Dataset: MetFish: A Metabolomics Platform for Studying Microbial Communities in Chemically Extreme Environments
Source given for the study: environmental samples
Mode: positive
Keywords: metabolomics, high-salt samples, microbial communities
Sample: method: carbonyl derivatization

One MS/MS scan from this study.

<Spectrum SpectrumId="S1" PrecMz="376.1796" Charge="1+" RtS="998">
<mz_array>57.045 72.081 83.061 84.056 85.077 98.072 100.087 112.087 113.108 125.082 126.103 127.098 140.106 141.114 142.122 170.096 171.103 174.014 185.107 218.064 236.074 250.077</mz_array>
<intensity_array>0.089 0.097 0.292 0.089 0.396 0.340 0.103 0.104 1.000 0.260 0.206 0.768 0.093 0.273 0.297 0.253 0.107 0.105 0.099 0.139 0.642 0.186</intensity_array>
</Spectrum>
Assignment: Peaks explained: 127.098 C5H11N4+, 113.108 C6H13N2+. Ion formula probably C18H26N5O2S+. Estimated probability 0.69.
